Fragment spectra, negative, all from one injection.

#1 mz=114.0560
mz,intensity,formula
65.0607,1,
71.0139,5,C3H3O2- (loss of C2H5N)
72.0093,2,C2H2NO2- (loss of C3H6)
85.9242,1,
105.9238,1,
114.0561,100,C5H8NO2- precursor
Ion C5H8NO2-, likely [M-H]- of C5H9NO2; structure open. Confidence 0.89. Retention time: 5.1 min. Collision energy 40.

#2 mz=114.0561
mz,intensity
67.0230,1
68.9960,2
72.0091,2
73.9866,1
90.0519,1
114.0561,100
Tentative composition C5H8NO2-. Retention time: 4.5 min. Collision energy 40.

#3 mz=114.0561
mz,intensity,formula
66.0349,3,C4H4N- (loss of CH4O2)
66.9820,2,
71.0506,2,C4H7O- (loss of HNCO)
87.0091,3,
87.0454,3,C4H7O2- (loss of HCN)
114.0561,100,C5H8NO2- precursor
Tentative composition C5H8NO2-. Confidence 0.88. Retention time: 5.8 min. Collision energy 40.

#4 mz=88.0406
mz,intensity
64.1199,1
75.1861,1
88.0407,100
Tentative composition C3H6NO2-. May be an in-source fragment. Retention time: 3.3 min. Collision energy 40.

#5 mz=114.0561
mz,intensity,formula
50.5096,1,
51.7525,1,
53.1299,1,
71.0140,7,C3H3O2- (loss of C2H5N)
84.3355,1,
88.3346,1,
114.0561,100,C5H8NO2- precursor
Ion C5H8NO2-, likely [M-H]- of C5H9NO2; structure open. A better scan would help confirm this. Confidence 0.82. Retention time: 5.3 min. Collision energy 40.
Structure candidates for C5H9NO2 [M-H]-, most likely first: 4-methylazetidine-2-carboxylic acid, CC1CC(C(=O)O)N1: 0.18; Allylglycine, C=CCC(N)C(=O)O: 0.04; none of these: 0.78

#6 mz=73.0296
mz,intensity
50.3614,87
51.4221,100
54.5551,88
Ion formula C3H5O2-; adduct and structure open. May be an in-source fragment. Some main peaks are unassigned, so the spectrum may be mixed. Retention time: 3.8 min. Collision energy 40.

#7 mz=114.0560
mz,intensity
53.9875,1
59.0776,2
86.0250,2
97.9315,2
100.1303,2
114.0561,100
Tentative composition C5H8NO2-. Retention time: 3.7 min. Collision energy 40.

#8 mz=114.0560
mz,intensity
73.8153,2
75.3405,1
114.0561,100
Ion formula C5H8NO2-; adduct and structure open. A better scan would help confirm this. Retention time: 3.3 min. Collision energy 40.

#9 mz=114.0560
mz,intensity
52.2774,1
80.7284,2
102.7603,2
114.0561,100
Ion formula C5H8NO2-; adduct and structure open. A better scan would help confirm this. Retention time: 3.9 min. Collision energy 40.

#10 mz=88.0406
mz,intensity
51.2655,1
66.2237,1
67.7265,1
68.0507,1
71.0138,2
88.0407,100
Tentative composition C3H6NO2-. Retention time: 5.2 min. Collision energy 40.

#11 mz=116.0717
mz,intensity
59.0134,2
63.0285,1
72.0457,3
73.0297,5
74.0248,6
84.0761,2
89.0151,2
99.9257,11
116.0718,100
Ion formula C5H10NO2-; adduct and structure open. Retention time: 5.6 min. Collision energy 40.

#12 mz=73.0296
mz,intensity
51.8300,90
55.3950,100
Tentative composition C3H5O2-. May be an in-source fragment. Some main peaks are unassigned, so the spectrum may be mixed. Retention time: 6.2 min. Collision energy 40.

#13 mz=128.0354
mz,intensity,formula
57.0343,2,C3H5O- (loss of C2HNO2)
57.0660,1,
67.0189,1,C4H3O- (loss of CH3NO2)
82.0298,1,C4H4NO- (loss of CH2O2)
84.9436,1,
85.0299,4,C4H5O2- (loss of HNCO)
85.0664,2,
86.8819,1,
101.0606,2,
128.0355,100,C5H6NO3- precursor
Ion formula C5H6NO3-; adduct and structure open. A better scan would help confirm this. Confidence 0.95. Retention time: 5.6 min. Collision energy 40.

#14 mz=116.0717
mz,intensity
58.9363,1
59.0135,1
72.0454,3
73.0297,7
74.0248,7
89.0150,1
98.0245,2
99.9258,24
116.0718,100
Ion formula C5H10NO2-; adduct and structure open. Retention time: 3.6 min. Collision energy 40.

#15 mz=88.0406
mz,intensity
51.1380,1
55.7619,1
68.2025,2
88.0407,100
Tentative composition C3H6NO2-. A better scan would help confirm this. Retention time: 6.4 min. Collision energy 40.

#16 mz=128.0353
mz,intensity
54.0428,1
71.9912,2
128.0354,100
Tentative composition C5H6NO3-. A better scan would help confirm this. Retention time: 4.2 min. Collision energy 40.

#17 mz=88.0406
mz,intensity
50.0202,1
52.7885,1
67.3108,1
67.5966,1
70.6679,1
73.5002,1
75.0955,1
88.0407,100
Tentative composition C3H6NO2-. May be an in-source fragment. Retention time: 3.5 min. Collision energy 40.

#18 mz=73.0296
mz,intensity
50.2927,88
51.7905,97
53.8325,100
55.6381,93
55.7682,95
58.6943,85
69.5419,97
Ion formula C3H5O2-; adduct and structure open. May be an in-source fragment. Some main peaks are unassigned, so the spectrum may be mixed. Retention time: 5.9 min. Collision energy 40.

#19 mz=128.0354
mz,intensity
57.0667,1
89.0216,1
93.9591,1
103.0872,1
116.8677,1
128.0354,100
Ion formula C5H6NO3-; adduct and structure open. A better scan would help confirm this. Retention time: 3.3 min. Collision energy 40.

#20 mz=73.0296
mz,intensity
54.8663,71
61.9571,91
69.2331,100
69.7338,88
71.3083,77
Tentative composition C3H5O2-. May be an in-source fragment. Some main peaks are unassigned, so the spectrum may be mixed. Retention time: 6.1 min. Collision energy 40.

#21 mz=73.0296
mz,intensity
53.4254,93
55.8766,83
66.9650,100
Tentative composition C3H5O2-. May be an in-source fragment. Some main peaks are unassigned, so the spectrum may be mixed. Retention time: 4.1 min. Collision energy 40.

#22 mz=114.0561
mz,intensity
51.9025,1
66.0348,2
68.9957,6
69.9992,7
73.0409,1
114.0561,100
Ion formula C5H8NO2-; adduct and structure open. Retention time: 4.1 min. Collision energy 40.

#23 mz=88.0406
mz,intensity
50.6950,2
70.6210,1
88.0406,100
Tentative composition C3H6NO2-. May be an in-source fragment. Retention time: 5.6 min. Collision energy 40.

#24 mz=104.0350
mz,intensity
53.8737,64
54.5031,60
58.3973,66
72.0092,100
Ion formula C3H6NO3-; adduct and structure open. A better scan would help confirm this. Retention time: 3.8 min. Collision energy 40.

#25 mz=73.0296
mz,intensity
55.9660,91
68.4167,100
Tentative composition C3H5O2-. May be an in-source fragment. Some main peaks are unassigned, so the spectrum may be mixed. Retention time: 4.9 min. Collision energy 40.

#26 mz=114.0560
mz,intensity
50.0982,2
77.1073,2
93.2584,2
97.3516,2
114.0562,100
Ion formula C5H8NO2-; adduct and structure open. A better scan would help confirm this. Retention time: 3.5 min. Collision energy 40.

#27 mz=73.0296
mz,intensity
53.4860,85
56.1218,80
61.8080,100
Tentative composition C3H5O2-. May be an in-source fragment. Some main peaks are unassigned, so the spectrum may be mixed. Retention time: 3.9 min. Collision energy 40.

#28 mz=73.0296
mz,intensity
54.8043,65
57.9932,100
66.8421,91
Tentative composition C3H5O2-. May be an in-source fragment. Some main peaks are unassigned, so the spectrum may be mixed. Retention time: 5.7 min. Collision energy 40.

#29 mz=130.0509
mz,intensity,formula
79.0070,25,C4HNO-•
88.0406,100,C3H6NO2- (loss of C2H2O)
130.0509,29,C5H8NO3- precursor
Ion formula C5H8NO3-; adduct and structure open. Class: Carboxylic acids and derivatives. A better scan would help confirm this. Confidence 0.98. The spectrum may be mixed. Retention time: 3.8 min. Collision energy 40.

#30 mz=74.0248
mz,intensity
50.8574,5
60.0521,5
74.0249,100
Ion formula C2H4NO2-; adduct and structure open. May be an in-source fragment. Retention time: 3.6 min. Collision energy 40.

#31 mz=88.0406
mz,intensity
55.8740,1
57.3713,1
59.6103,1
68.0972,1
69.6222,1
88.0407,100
Tentative composition C3H6NO2-. May be an in-source fragment. Retention time: 4.1 min. Collision energy 40.

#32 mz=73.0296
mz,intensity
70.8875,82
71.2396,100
Tentative composition C3H5O2-. May be an in-source fragment. Some main peaks are unassigned, so the spectrum may be mixed. Retention time: 5.3 min. Collision energy 40.

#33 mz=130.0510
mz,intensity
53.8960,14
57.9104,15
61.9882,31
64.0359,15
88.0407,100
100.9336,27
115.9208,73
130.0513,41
Tentative composition C5H8NO3-. The spectrum may be mixed. Retention time: 4.5 min. Collision energy 40.

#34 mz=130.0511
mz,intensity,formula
63.0577,16,
64.0732,18,
88.0407,100,C3H6NO2- (loss of C2H2O)
130.0511,21,C5H8NO3- precursor
Tentative composition C5H8NO3-. Confidence 0.89. The spectrum may be mixed. Retention time: 3.2 min. Collision energy 40.

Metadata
Organism or sample type: Mus musculus
Acquired on: Thermo Q Exactive Orbitrap
Material: tumor interstitial fluid (pancreatic ductal adenocarcinoma)
Genotype: myeloid Arg1 knockout (LysM-Cre; Arg1fl/fl)
Sample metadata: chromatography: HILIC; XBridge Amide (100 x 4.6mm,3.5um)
Data set: HPLC-MS-MS analysis amino acid levels in PDAC IF samples upon arginase inhibition
